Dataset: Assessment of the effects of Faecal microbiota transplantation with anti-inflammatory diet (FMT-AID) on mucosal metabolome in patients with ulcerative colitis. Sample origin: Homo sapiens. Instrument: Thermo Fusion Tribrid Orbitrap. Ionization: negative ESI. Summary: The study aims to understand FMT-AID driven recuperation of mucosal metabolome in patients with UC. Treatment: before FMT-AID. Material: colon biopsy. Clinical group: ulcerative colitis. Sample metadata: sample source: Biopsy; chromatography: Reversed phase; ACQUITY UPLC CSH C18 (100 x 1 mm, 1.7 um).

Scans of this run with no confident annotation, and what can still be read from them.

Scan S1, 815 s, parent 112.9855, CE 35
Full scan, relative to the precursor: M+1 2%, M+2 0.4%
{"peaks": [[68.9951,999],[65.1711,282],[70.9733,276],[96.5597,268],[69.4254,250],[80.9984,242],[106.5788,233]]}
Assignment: Tentative composition C2F3O2-. Much of the strong signal is not assigned to this ion.

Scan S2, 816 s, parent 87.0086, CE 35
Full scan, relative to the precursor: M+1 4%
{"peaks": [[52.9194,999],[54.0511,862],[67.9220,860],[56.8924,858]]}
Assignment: Reads as inorganic or metal-containing ion. Confidence 0.65.

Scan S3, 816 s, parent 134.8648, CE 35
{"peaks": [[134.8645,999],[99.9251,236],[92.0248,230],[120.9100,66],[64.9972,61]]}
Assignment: Reads as inorganic or metal-containing ion. This scan alone may not settle the call. Confidence 0.78. The spectrum may be mixed.

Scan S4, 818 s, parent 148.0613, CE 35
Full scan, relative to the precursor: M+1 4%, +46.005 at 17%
{"peaks": [[120.0658,999,"C4H10NO3- loss of CO"],[70.0293,640,"C3H4NO- loss of C2H6O3"],[135.5225,156],[54.7677,156],[145.0821,152],[60.6321,141],[76.1412,139],[74.5820,136],[66.6352,132],[143.1986,127],[137.7038,127],[79.4445,126],[78.4848,116]]}
Assignment: Ion C5H10NO4-, likely [M-H]- of C5H11NO4; structure open. This scan alone may not settle the call. Confidence 0.71.
Structure candidates for C5H11NO4 [M-H]-, most likely first: N-[1,3-dihydroxy-2-(hydroxymethyl)propan-2-yl]formamide, O=CNC(CO)(CO)CO: 0.31; N-(2,3,4-trihydroxybutyl)formamide, O=CNCC(O)C(O)CO: 0.03; other: 0.66

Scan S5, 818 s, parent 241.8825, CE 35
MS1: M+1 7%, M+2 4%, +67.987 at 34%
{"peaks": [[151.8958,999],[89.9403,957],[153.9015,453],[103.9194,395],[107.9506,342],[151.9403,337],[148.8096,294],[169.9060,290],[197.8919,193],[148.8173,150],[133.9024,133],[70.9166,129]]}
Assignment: Reads as inorganic or metal-containing ion. Confidence 0.80.

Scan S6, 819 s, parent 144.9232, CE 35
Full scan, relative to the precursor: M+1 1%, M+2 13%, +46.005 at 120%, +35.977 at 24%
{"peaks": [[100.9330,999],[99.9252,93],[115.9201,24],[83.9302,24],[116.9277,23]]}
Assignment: Reads as inorganic or metal-containing ion. Confidence 0.80.

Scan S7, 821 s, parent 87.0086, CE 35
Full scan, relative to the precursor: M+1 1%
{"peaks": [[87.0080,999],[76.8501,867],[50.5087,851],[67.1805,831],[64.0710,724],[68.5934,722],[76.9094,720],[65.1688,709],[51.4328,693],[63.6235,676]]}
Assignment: Tentative composition C3H3O3-. May be an in-source fragment. Much of the strong signal is not assigned to this ion.

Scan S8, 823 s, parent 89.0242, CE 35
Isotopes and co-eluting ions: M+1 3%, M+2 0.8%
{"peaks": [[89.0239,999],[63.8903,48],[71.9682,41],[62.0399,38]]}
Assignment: Tentative composition C3H5O3-. This scan alone may not settle the call.

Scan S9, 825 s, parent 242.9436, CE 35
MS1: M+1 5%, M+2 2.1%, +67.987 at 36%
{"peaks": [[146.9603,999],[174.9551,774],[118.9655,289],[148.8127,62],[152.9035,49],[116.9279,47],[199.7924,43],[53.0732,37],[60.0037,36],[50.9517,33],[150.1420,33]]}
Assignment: Reads as inorganic or metal-containing ion. This scan alone may not settle the call. Confidence 0.78.

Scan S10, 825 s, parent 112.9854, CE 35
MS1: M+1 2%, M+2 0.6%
{"peaks": [[68.9953,999,"CF3- loss of CO2"],[84.9899,254,"CF3O- loss of CO"],[66.0740,179],[51.0669,179]]}
Assignment: Tentative composition C2F3O2-. Confidence 0.52.

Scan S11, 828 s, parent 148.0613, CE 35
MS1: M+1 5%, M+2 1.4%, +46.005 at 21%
{"peaks": [[120.0658,999,"C4H10NO3- loss of CO"],[70.0291,735,"C3H4NO- loss of C2H6O3"],[83.2555,202],[115.9697,181],[103.4364,176],[72.1597,174],[55.5889,173],[73.6462,171],[90.3277,170],[50.3234,169],[59.5279,160]]}
Assignment: Ion C5H10NO4-, likely [M-H]- of C5H11NO4; structure open. This scan alone may not settle the call. Confidence 0.71.
Structure candidates for C5H11NO4 [M-H]-, most likely first: N-[1,3-dihydroxy-2-(hydroxymethyl)propan-2-yl]formamide, O=CNC(CO)(CO)CO: 0.31; N-(2,3,4-trihydroxybutyl)formamide, O=CNCC(O)C(O)CO: 0.03; other: 0.66

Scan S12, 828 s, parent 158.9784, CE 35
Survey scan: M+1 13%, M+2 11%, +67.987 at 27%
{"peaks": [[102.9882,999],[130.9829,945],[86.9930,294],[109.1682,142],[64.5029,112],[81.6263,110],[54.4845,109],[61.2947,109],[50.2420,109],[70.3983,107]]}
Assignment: Likely magnesium adduct ion: MgC3H3O6-. Confidence 0.86.

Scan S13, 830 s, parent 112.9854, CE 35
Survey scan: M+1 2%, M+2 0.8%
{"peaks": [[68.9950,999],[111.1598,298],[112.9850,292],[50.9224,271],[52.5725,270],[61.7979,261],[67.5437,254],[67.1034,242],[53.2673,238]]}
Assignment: Ion formula C2F3O2-; adduct and structure open. This scan alone may not settle the call. Much of the strong signal is not assigned to this ion.

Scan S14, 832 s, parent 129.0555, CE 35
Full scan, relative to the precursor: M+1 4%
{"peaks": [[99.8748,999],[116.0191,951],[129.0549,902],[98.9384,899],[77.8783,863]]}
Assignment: Tentative composition C6H9O3-. This scan alone may not settle the call. Much of the strong signal is not assigned to this ion.

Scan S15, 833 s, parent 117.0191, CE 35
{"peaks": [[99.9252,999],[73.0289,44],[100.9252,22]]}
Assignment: Ion C4H5O4-, likely [M-H]- of C4H6O4; structure open. The spectrum may be mixed.

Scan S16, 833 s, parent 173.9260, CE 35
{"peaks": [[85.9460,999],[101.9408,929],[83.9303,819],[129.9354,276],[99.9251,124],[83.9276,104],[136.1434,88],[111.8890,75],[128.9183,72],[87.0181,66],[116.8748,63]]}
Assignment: Reads as inorganic or metal-containing ion. Confidence 0.80.

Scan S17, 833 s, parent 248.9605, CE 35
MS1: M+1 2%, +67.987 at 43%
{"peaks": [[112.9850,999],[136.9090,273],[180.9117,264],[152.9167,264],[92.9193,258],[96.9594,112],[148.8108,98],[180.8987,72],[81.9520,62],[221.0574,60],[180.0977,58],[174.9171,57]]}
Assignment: Reads as inorganic or metal-containing ion. This scan alone may not settle the call. Confidence 0.78.

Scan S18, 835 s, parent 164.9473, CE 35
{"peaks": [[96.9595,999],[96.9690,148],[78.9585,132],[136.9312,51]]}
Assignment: Reads as inorganic or metal-containing ion. Confidence 0.80. The spectrum may be mixed.

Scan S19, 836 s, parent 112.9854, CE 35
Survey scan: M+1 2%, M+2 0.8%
{"peaks": [[68.9952,999,"CF3- loss of CO2"],[81.4609,209],[60.6486,208],[56.2255,202]]}
Assignment: Ion formula C2F3O2-; adduct and structure open. This scan alone may not settle the call. Confidence 0.97.

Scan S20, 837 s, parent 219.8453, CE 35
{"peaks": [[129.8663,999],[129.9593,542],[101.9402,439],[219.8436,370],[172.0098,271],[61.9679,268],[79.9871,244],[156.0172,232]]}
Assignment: Reads as inorganic or metal-containing ion. Confidence 0.65. The spectrum may be mixed.

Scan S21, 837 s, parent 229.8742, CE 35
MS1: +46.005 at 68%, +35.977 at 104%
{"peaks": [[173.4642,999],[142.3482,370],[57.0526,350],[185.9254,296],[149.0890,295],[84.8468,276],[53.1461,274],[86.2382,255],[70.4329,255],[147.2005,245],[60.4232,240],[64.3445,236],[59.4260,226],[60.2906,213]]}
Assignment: Reads as inorganic or metal-containing ion. This scan alone may not settle the call. Confidence 0.78.

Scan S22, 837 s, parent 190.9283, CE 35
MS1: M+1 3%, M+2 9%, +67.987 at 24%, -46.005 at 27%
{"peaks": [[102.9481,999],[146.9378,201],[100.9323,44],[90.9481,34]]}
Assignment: Reads as inorganic or metal-containing ion. Confidence 0.80.

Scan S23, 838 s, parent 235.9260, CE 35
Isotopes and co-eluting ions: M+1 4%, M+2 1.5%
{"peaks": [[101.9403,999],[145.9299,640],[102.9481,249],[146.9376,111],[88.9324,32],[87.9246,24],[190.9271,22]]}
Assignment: Reads as inorganic or metal-containing ion. Confidence 0.80.

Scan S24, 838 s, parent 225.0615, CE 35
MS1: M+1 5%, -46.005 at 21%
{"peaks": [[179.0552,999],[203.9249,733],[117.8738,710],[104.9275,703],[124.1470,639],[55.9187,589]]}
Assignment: Tentative composition C7H13O8-. Much of the strong signal is not assigned to this ion.

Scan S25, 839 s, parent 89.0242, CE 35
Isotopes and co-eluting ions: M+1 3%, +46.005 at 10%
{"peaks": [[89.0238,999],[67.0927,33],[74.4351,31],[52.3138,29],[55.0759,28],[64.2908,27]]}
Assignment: Tentative composition C3H5O3-. This scan alone may not settle the call.
